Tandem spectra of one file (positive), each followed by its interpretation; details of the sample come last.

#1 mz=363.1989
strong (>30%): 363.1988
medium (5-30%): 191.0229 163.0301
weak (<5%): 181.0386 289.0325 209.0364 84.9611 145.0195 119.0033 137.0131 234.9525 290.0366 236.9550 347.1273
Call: Composition C15H32NaO8+; not identified further. Another ion of the same compound would help confirm this. tR 2.4 min.

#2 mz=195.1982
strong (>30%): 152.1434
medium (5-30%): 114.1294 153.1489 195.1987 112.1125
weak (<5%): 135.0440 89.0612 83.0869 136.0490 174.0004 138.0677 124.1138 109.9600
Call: Low-mass fragments fit 152.1434 C10H18N+. tR 2.4 min.

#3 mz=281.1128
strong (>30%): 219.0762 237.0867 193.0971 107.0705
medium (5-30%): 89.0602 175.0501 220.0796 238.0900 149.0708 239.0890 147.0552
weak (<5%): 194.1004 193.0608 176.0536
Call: Formula candidates: C13H17N2O5+ 0.55. Top candidate: [M+H]+ of C13H16N2O5. Under C13H17N2O5+: peaks explained: 237.0867 C11H13N2O4+, 219.0762 C11H11N2O3+, 193.0971 C10H13N2O2+, 193.0608 C9H9N2O3+, 175.0501 C9H7N2O2+, 149.0708 C8H9N2O+, 147.0552 C8H7N2O+, 107.0705 C4H11O3+, 89.0602 C4H9O2+. tR 2.4 min.

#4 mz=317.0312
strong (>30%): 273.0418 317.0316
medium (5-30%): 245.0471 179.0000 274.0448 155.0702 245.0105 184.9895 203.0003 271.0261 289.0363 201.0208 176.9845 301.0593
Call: Losses from the precursor: CO to 289.0363, CO2 to 273.0418, CH2O2 to 271.0261, C5H8O4 to 184.9895. tR 2.4 min.

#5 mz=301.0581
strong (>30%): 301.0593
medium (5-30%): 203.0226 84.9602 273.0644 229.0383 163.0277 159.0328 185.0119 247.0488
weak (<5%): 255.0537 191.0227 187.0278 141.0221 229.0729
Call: Reads as metal adduct ion. tR 2.4 min.

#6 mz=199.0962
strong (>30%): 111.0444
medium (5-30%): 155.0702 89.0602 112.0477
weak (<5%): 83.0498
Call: Ion formula probably C10H15O4+. tR 2.4 min.
Annotated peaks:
89.0602 = C4H9O2+
111.0444 = C6H7O2+ (loss of C4H8O2)
155.0702 = C8H11O3+ (loss of C2H4O)

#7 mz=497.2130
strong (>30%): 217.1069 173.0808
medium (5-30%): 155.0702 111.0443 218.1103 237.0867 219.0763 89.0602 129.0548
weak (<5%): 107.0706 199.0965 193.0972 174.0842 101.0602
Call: Likely magnesium adduct ion: MgC17H37N4O9S+. tR 2.4 min.

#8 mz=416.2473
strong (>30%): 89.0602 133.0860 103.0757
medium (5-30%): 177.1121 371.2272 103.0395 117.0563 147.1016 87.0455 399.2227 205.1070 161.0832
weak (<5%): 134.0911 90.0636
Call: Tentatively COC(=O)COCCOCCOCCOCCOCCOCCOCCO or a related isomer (C17H34O10, [M+NH4]+). tR 2.4 min.
Annotated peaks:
89.0602 = C4H9O2+
103.0395 = C4H7O3+
103.0757 = C5H11O2+
133.0860 = C6H13O3+
147.1016 = C7H15O3+
177.1121 = C8H17O4+
205.1070 = C9H17O5+
371.2272 = C16H35O9+ (loss of CH3NO)
399.2227 = C17H35O10+ (loss of NH3)

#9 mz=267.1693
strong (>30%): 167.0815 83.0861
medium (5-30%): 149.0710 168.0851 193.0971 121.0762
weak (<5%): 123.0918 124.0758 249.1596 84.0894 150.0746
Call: Ion formula probably C14H23N2O3+. tR 2.5 min.
Annotated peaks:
83.0861 = C6H11+
121.0762 = C7H9N2+
123.0918 = C7H11N2+
149.0710 = C8H9N2O+
167.0815 = C8H11N2O2+
193.0971 = C10H13N2O2+ (loss of C4H10O)

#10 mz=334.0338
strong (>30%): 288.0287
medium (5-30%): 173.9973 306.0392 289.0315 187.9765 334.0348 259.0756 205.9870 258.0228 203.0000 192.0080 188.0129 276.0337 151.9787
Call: Likely iron adduct ion: FeC11H18O8+. tR 2.5 min.

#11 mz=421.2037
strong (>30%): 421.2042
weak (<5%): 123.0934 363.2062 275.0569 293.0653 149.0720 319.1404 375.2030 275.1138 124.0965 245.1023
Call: Composition C17H34NaO10+; not identified further. Another ion of the same compound would help confirm this. tR 2.5 min.

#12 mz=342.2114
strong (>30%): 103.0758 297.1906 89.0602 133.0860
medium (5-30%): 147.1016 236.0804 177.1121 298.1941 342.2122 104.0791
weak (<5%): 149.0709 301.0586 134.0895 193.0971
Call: Tentatively COCCOCCOCCOCCOCCOCCOC=O or a related isomer (C14H28O8, [M+NH4]+). tR 2.5 min.
Candidates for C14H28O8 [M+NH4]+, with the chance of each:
COCCOCCOCCOCCOCCOCCOC=O 0.33
something else 0.67
Annotated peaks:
89.0602 = C4H9O2+
103.0758 = C5H11O2+
133.0860 = C6H13O3+
147.1016 = C7H15O3+
177.1121 = C8H17O4+
297.1906 = C13H29O7+ (loss of CH3NO)
342.2122 = C14H32NO8+ precursor

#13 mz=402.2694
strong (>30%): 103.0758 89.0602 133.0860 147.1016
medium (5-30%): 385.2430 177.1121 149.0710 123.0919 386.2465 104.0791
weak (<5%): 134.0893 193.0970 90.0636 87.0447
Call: Likely COCCOCCOCCOCCOCCOCCOCCOCCO (C17H36O9, [M+NH4]+). Likely class: Organooxygen compounds. tR 2.5 min.
Candidates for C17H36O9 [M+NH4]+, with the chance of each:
COCCOCCOCCOCCOCCOCCOCCOCCO 0.77
something else 0.23
Annotated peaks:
89.0602 = C4H9O2+
103.0758 = C5H11O2+
133.0860 = C6H13O3+
147.1016 = C7H15O3+
177.1121 = C8H17O4+
385.2430 = C17H37O9+ (loss of NH3)

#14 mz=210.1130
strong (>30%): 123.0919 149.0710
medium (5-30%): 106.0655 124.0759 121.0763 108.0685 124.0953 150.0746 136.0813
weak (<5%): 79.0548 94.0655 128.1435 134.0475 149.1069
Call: Low-mass fragments fit 106.0655 C7H8N+. tR 2.5 min.

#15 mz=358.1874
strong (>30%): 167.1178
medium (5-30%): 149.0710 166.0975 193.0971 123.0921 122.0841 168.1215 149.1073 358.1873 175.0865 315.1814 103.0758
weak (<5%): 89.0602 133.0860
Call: Likely formula C18H23N5O3 ([M+H]+, ion C18H24N5O3+). tR 2.5 min.
Annotated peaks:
103.0758 = C5H11O2+
122.0841 = C7H10N2+•
123.0921 = C7H11N2+
149.0710 = C8H9N2O+
149.1073 = C9H13N2+
166.0975 = C8H12N3O+
167.1178 = C9H15N2O+
175.0865 = C10H11N2O+
193.0971 = C10H13N2O2+
315.1814 = C17H23N4O2+ (loss of HNCO)
358.1873 = C18H24N5O3+ precursor

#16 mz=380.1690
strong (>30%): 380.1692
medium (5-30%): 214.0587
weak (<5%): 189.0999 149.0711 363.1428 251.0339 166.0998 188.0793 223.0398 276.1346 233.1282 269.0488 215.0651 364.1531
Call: Likely formula C18H23N5O3 ([M+Na]+, ion C18H23N5NaO3+). Another ion of the same compound would help confirm this. tR 2.5 min.
Annotated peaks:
149.0711 = C8H9N2O+
166.0998 = C10H14O2+•
214.0587 = C9H9N3NaO2+
276.1346 = C14H18N3O3+
363.1428 = C18H20N4NaO3+ (loss of NH3)
364.1531 = C18H21N4NaO3+•
380.1692 = C18H23N5NaO3+ precursor

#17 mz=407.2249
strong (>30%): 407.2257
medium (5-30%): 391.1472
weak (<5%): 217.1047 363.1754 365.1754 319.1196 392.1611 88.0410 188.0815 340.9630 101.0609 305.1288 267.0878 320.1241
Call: Composition C17H36NaO9+; not identified further. Another ion of the same compound would help confirm this. tR 2.5 min.

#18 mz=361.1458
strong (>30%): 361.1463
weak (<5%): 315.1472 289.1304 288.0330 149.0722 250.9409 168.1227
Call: Ion formula probably C14H26NaO9+. A better scan would help confirm this. tR 2.5 min.

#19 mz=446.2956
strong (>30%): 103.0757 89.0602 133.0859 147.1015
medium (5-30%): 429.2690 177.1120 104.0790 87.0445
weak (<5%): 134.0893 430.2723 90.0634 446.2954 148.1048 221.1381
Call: Likely nonaethylene glycol monomethyl ether, COCCOCCOCCOCCOCCOCCOCCOCCOCCO (C19H40O10, [M+NH4]+). tR 2.5 min.
Candidates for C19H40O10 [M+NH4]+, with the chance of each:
nonaethylene glycol monomethyl ether, COCCOCCOCCOCCOCCOCCOCCOCCOCCO 0.73
something else 0.27
Annotated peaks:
87.0445 = C4H7O2+
89.0602 = C4H9O2+
103.0757 = C5H11O2+
133.0859 = C6H13O3+
147.1015 = C7H15O3+
177.1120 = C8H17O4+
429.2690 = C19H41O10+ (loss of NH3)
446.2954 = C19H44NO10+ precursor

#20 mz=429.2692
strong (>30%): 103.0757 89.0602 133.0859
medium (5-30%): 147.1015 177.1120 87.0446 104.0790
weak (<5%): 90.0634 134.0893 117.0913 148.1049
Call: Likely nonaethylene glycol monomethyl ether, COCCOCCOCCOCCOCCOCCOCCOCCOCCO (C19H40O10, [M+H]+). Likely class: Organooxygen compounds. tR 2.6 min.
Candidates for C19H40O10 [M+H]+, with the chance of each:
nonaethylene glycol monomethyl ether, COCCOCCOCCOCCOCCOCCOCCOCCOCCO 0.76
something else 0.24
Annotated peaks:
87.0446 = C4H7O2+
89.0602 = C4H9O2+
103.0757 = C5H11O2+
133.0859 = C6H13O3+
147.1015 = C7H15O3+
177.1120 = C8H17O4+

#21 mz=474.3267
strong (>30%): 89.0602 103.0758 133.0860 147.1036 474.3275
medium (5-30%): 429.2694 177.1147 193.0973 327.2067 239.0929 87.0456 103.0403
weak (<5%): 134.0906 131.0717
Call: Composition C21H48NO10+; not identified further. A better scan would help confirm this. tR 2.6 min.
Annotated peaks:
89.0602 = C4H9O2+
103.0403 = C4H7O3+
103.0758 = C5H11O2+
133.0860 = C6H13O3+
177.1147 = C11H15NO+•
239.0929 = C12H15O5+
429.2694 = C19H41O10+ (loss of C2H7N)
474.3275 = C21H48NO10+ precursor

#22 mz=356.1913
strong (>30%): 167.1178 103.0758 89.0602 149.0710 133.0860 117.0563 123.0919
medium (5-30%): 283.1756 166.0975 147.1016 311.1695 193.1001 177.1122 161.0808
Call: Likely formula C14H26O9 ([M+NH4]+, ion C14H30NO9+). tR 2.6 min.

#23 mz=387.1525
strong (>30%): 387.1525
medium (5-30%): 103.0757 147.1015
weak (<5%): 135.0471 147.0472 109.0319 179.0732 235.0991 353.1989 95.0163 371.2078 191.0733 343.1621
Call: Likely formula C18H24N2O6 ([M+Na]+, ion C18H24N2NaO6+). Another ion of the same compound would help confirm this. tR 2.6 min.
Annotated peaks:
103.0757 = C5H11O2+
147.1015 = C7H15O3+
343.1621 = C17H24N2NaO4+ (loss of CO2)
387.1525 = C18H24N2NaO6+ precursor

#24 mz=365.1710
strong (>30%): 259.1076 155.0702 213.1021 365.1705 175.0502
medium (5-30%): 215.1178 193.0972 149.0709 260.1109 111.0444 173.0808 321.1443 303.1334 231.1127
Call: Likely formula C18H24N2O6 ([M+H]+, ion C18H25N2O6+). tR 2.6 min.
Annotated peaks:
111.0444 = C6H7O2+
149.0709 = C8H9N2O+
155.0702 = C8H11O3+
173.0808 = C8H13O4+
175.0502 = C9H7N2O2+
193.0972 = C10H13N2O2+
213.1021 = C13H13N2O+
215.1178 = C13H15N2O+
231.1127 = C13H15N2O2+
259.1076 = C14H15N2O3+
303.1334 = C16H19N2O4+ (loss of C2H6O2)
321.1443 = C16H21N2O5+ (loss of C2H4O)
365.1705 = C18H25N2O6+ precursor

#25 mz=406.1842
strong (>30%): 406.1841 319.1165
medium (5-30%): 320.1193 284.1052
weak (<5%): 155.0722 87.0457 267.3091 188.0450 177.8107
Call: Ion formula probably C19H29NNaO7+. Another ion of the same compound would help confirm this. tR 2.6 min.
Annotated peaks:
284.1052 = C17H16O4+•
319.1165 = C15H20NaO6+ (loss of C4H9NO)
406.1841 = C19H29NNaO7+ precursor

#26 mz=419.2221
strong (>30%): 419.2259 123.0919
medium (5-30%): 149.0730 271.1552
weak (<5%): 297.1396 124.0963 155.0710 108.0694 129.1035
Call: Ion formula probably C18H36NaO9+. Another ion of the same compound would help confirm this. tR 2.6 min.

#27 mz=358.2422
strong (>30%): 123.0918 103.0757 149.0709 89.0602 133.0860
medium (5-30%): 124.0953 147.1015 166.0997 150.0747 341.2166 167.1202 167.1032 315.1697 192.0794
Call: Likely formula C15H32O8 ([M+NH4]+, ion C15H36NO8+). tR 2.6 min.

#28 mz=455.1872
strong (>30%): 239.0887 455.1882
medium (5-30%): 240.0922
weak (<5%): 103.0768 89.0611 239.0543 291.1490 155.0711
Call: Ion formula probably C20H32NaO10+. tR 2.7 min.
Annotated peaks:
239.0887 = C10H16NaO5+
455.1882 = C20H32NaO10+ precursor

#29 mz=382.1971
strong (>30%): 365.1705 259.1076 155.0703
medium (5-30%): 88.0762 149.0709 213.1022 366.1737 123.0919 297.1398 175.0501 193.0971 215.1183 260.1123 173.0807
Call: Ion formula probably C18H28N3O6+. Another ion of the same compound would help confirm this. tR 2.7 min.
Annotated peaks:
88.0762 = C4H10NO+
123.0919 = C7H11N2+
149.0709 = C8H9N2O+
155.0703 = C8H11O3+
173.0807 = C8H13O4+
175.0501 = C9H7N2O2+
193.0971 = C10H13N2O2+
215.1183 = C13H15N2O+
365.1705 = C18H25N2O6+ (loss of NH3)

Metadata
Organism or sample type: Homo sapiens
Acquired on: Q Exactive
Study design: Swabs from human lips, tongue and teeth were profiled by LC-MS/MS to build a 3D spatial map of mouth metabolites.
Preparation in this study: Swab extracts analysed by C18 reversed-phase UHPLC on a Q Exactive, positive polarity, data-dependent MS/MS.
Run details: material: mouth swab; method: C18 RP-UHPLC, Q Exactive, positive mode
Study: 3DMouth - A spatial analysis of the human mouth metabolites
